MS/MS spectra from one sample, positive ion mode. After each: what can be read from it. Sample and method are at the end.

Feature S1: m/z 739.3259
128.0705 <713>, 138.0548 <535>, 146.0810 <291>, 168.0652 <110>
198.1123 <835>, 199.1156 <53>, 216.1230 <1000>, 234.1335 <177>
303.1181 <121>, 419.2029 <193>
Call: Tentative formulas, best first: C27H55N4O17S+ 0.86. If C27H55N4O17S+: fragment formulas: 234.1335 C10H20NO5+, 216.1230 C10H18NO4+, 198.1123 C10H16NO3+, 168.0652 C8H10NO3+, 146.0810 C6H12NO3+, 138.0548 C7H8NO2+, 128.0705 C6H10NO2+. Eluted at 56 s.

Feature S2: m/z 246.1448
70.0654 <85> C4H8N+ (loss of C6H12N2O4), 72.0810 <67> C4H10N+ (loss of C6H10N2O4), 84.0808 <55> C5H10N+ (loss of C5H10N2O4), 86.0965 <1000> C5H12N+ (loss of C5H8N2O4)
87.0553 <213> C3H7N2O+ (loss of C7H13NO3), 115.0501 <177> C4H7N2O2+ (loss of C6H13NO2), 132.1018 <642> C6H14NO2+ (loss of C4H6N2O2), 143.1178 <126> C7H15N2O+ (loss of C3H5NO3)
189.1233 <140> C8H17N2O3+ (loss of C2H3NO), 201.1230 <156> C9H17N2O3+ (loss of CH3NO)
Call: Tentatively Gly-Gly-Leu, CC(C)CC(NC(=O)CNC(=O)CN)C(=O)O or a related isomer (C10H19N3O4, [M+H]+). Class: Carboxylic acids and derivatives. Eluted at 46 s.
Structure candidates for C10H19N3O4 [M+H]+, most likely first: Gly-Gly-Leu, CC(C)CC(NC(=O)CNC(=O)CN)C(=O)O 0.59 | Gly-Gly-Ile, CCC(C)C(NC(=O)CNC(=O)CN)C(=O)O 0.04 | not listed 0.37

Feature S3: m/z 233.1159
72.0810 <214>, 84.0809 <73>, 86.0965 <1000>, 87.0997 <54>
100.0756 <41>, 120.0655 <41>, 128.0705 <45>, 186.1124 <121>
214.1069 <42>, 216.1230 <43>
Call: Fragments with one fitting formula: 86.0965 C5H12N+, 84.0809 C5H10N+, 72.0810 C4H10N+. Eluted at 22 s.

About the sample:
Organism: Mus musculus
MS platform: Q Exactive
Study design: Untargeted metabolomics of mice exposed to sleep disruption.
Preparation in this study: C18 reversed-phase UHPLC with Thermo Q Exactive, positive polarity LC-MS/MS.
Strain: C57BL/6N
Treatment: sleep disruption (group not specified)
Method: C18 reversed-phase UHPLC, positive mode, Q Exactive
Title: ONR MouseStudy
